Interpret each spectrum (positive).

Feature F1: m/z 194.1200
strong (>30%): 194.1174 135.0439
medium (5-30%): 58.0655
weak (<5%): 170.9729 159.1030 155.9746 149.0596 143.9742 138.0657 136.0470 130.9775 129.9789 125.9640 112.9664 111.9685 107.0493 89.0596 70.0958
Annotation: C11H16NO2+; most likely C11H15NO2 as [M+H]+. No structure assigned. It comes off at 6.3 min.
Peak formulas, by exact mass: 58.0655 C3H8N+ (C8H8O2 lost) | 107.0493 C7H7O+ (C4H9NO lost) | 135.0439 C8H7O2+ (C3H9N lost) | 194.1174 C11H16NO2+ precursor
Chance of each structure for C11H15NO2 [M+H]+: 17% Butyl 4-aminobenzoate, CCCCOC(=O)c1ccc(N)cc1 | 4% pentyl pyridine-4-carboxylate, CCCCCOC(=O)c1ccncc1 | 79% not listed

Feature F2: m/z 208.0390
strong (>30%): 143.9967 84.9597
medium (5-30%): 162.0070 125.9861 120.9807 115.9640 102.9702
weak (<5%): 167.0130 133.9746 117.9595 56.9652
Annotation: Reads as calcium adduct ion (CaC7H10N3O2+). It comes off at 6.4 min.

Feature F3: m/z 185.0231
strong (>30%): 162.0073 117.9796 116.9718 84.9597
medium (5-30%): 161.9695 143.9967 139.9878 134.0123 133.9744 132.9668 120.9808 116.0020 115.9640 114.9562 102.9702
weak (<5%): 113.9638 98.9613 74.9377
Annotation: Likely inorganic or metal-containing ion. It comes off at 6.7 min.

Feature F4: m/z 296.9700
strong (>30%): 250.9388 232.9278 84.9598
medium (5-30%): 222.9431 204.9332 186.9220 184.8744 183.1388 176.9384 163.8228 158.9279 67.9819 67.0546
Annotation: Likely inorganic or metal-containing ion. It comes off at 7.0 min.

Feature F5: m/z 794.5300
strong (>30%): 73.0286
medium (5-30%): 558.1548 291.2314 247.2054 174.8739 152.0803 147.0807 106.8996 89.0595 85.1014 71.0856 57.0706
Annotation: C40H76NO14+; most likely C40H72O14 as [M+NH4]+. No structure assigned. It comes off at 7.1 min.
Peak formulas, by exact mass: 57.0706 C4H9+ | 71.0856 C5H11+ | 73.0286 C3H5O2+ | 85.1014 C6H13+ | 89.0595 C4H9O2+ | 147.0807 C10H11O+ | 247.2054 C17H27O+ | 291.2314 C19H31O2+
Chance of each structure for C40H72O14 [M+NH4]+: 12% CCCCCCCCCc1ccc(OCCOCCOCCOCCOCCOCCOCCOCCOCCOCCOCCOCC(=O)OC)cc1 | 10% CCCCCCCCCc1ccc(OCCOCCOCCOCCOCCOCCOCCOCCOCCOCCOCCOCCC(=O)O)cc1 | 6% CCCCCCCCCc1ccc(OCCOCCOCCOCCOCCOCCOCCOCCOCCOCCOCCOCCOC=O)cc1 (in silico) | 72% not listed

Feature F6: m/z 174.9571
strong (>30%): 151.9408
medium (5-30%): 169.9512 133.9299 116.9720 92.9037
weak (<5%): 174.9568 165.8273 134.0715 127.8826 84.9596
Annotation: Likely inorganic or metal-containing ion. It comes off at 7.9 min.

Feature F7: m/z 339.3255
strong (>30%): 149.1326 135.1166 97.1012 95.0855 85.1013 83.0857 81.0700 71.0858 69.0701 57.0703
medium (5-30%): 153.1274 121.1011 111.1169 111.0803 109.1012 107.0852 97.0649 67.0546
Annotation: [M+H-H2O]+ of C22H44O3; a weak lead is 8-hydroxydocosanoic acid, CCCCCCCCCCCCCCC(O)CCCCCCC(=O)O or something close to it. It comes off at 8.1 min.
Peak formulas, by exact mass: 57.0703 C4H9+ | 67.0546 C5H7+ | 69.0701 C5H9+ | 71.0858 C5H11+ | 81.0700 C6H9+ | 83.0857 C6H11+ | 85.1013 C6H13+ | 95.0855 C7H11+ | 97.0649 C6H9O+ | 97.1012 C7H13+ | 107.0852 C8H11+ | 109.1012 C8H13+ | 111.0803 C7H11O+ | 111.1169 C8H15+ | 121.1011 C9H13+ | 135.1166 C10H15+ | 149.1326 C11H17+ (C11H26O2 lost) | 153.1274 C10H17O+ (C12H26O lost)

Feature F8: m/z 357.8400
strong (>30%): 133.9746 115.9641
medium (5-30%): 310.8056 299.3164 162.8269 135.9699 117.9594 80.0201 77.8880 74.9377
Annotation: Likely inorganic or metal-containing ion. It comes off at 8.4 min.

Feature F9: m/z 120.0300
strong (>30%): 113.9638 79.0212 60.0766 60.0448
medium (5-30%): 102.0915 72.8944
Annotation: By mass alone: 60.0448 C2H6NO+. It comes off at 8.6 min.

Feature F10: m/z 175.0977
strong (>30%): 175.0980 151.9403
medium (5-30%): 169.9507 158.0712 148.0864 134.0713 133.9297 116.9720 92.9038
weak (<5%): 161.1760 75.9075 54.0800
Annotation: Ion formula probably C9H11N4+. Another ion of the same compound would help confirm this. It comes off at 8.8 min.

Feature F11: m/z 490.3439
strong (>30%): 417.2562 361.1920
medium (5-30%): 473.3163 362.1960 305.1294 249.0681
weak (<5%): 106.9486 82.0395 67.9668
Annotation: Ion formula probably C29H49NO3P+. It comes off at 8.8 min.
Peak formulas, by exact mass: 249.0681 C13H14O3P+ | 305.1294 C17H22O3P+ (C12H27N lost) | 361.1920 C21H30O3P+ (C8H19N lost) | 417.2562 C25H38O3P+ (C4H11N lost) | 473.3163 C29H46O3P+ (NH3 lost)
Chance of each structure for C29H45O3P [M+NH4]+: 30% bis(2,4-ditert-butylphenyl) methyl phosphite, COP(Oc1ccc(C(C)(C)C)cc1C(C)(C)C)Oc1ccc(C(C)(C)C)cc1C(C)(C)C | 11% CC(C)(C)c1ccc(OP(C)(=O)Oc2ccc(C(C)(C)C)cc2C(C)(C)C)c(C(C)(C)C)c1 | 59% not listed

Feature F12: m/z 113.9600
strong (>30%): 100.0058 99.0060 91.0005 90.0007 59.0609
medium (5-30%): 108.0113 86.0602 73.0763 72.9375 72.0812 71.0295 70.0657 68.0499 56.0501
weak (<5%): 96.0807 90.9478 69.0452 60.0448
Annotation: No confident match or formula. It comes off at 8.9 min.

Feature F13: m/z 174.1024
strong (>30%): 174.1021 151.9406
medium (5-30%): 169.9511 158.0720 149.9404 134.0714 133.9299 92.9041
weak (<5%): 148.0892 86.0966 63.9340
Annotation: Ion formula probably C10H12N3+. This spectrum alone may not be enough to confirm it. It comes off at 9.1 min.

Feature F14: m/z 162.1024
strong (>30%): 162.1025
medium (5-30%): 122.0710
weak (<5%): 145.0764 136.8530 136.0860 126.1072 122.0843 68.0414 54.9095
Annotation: The ion is C9H12N3+. This scan alone may not settle the call. It comes off at 9.5 min.
Peak formulas, by exact mass: 122.0710 C6H8N3+ (C3H4 lost) | 122.0843 C7H10N2+• | 136.0860 C7H10N3+ (C2H2 lost) | 145.0764 C9H9N2+ (NH3 lost) | 162.1025 C9H12N3+ precursor

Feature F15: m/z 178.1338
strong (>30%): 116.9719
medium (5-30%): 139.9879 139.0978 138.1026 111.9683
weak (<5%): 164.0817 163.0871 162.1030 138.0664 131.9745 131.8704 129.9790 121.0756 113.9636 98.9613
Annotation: By mass alone: 138.1026 C7H12N3+. It comes off at 9.5 min.

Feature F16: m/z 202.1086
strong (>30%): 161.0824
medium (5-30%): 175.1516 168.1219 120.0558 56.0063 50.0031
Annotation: Ion formula probably C10H12N5+. It comes off at 10.1 min.
Peak formulas, by exact mass: 50.0031 C3N+ (C7H12N4 lost) | 120.0558 C6H6N3+ (C4H6N2 lost) | 161.0824 C8H9N4+ (C2H3N lost)

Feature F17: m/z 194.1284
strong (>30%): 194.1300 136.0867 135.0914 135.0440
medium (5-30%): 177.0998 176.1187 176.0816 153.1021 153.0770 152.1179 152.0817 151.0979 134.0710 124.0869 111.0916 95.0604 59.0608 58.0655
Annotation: Ion formula probably C10H16N3O+. It comes off at 11.8 min.
Peak formulas, by exact mass: 58.0655 C3H8N+ (C7H8N2O lost) | 59.0608 C2H7N2+ (C8H9NO lost) | 95.0604 C5H7N2+ (C5H9NO lost) | 111.0916 C6H11N2+ (C4H5NO lost) | 124.0869 C6H10N3+ (C4H6O lost) | 134.0710 C7H8N3+ (C3H8O lost) | 135.0914 C8H11N2+ (C2H5NO lost) | 136.0867 C7H10N3+ (C3H6O lost) | 152.0817 C7H10N3O+ (C3H6 lost) | 152.1179 C8H14N3+ (C2H2O lost) | 153.1021 C8H13N2O+ (C2H3N lost) | 176.1187 C10H14N3+ (H2O lost) | 194.1300 C10H16N3O+ precursor

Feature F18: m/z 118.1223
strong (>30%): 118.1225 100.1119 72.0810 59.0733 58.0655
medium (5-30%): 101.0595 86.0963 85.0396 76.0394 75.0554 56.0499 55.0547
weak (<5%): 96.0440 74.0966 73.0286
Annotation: Likely N,N-Diethylethanolamine, CCN(CC)CCO (C6H15NO, [M+H]+). It comes off at 11.8 min.
Peak formulas, by exact mass: 55.0547 C4H7+ (C2H9NO lost) | 56.0499 C3H6N+ (C3H10O lost) | 58.0655 C3H8N+ (C3H8O lost) | 72.0810 C4H10N+ (C2H6O lost) | 74.0966 C4H12N+ (C2H4O lost) | 86.0963 C5H12N+ (CH4O lost) | 100.1119 C6H14N+ (H2O lost) | 118.1225 C6H16NO+ precursor
Chance of each structure for C6H15NO [M+H]+: 79% N,N-Diethylethanolamine, CCN(CC)CCO | 21% not listed

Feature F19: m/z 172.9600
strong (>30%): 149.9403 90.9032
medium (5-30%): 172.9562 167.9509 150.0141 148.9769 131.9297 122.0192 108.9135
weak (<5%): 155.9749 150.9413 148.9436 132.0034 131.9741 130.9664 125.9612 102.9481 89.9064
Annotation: Likely inorganic or metal-containing ion. It comes off at 11.9 min.

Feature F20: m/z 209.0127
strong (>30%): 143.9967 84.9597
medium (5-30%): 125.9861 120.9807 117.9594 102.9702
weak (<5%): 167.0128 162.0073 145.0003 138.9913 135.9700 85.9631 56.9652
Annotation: Likely inorganic or metal-containing ion. It comes off at 12.0 min.

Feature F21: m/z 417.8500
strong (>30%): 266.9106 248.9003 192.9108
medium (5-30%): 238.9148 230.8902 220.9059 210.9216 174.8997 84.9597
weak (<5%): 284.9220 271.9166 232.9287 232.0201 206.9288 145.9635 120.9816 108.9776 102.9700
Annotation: Likely inorganic or metal-containing ion. It comes off at 12.0 min.

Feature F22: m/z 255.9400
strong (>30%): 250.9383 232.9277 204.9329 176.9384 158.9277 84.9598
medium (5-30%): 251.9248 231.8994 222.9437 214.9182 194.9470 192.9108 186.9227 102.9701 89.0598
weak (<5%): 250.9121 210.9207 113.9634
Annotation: Likely inorganic or metal-containing ion. It comes off at 12.0 min.

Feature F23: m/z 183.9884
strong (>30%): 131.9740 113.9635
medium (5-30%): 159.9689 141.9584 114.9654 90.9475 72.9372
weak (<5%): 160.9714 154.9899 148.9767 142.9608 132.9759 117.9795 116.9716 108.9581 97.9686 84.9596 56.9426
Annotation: Likely inorganic or metal-containing ion. It comes off at 12.0 min.

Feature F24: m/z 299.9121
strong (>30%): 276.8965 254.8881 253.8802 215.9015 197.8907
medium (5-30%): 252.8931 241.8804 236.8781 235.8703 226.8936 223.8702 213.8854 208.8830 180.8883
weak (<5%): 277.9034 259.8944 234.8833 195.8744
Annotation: Likely inorganic or metal-containing ion. It comes off at 12.0 min.

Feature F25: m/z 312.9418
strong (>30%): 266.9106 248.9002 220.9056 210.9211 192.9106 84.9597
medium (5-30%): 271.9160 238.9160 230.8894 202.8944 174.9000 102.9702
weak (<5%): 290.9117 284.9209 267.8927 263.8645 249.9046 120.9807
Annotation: Likely inorganic or metal-containing ion. It comes off at 12.1 min.

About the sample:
Organism: Homo sapiens
Instrument: Q Exactive
Preparation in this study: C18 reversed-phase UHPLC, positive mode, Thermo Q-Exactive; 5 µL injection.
Time: waking
Method: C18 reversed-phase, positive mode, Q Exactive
Project: SEED - - part 1 Jan 2018
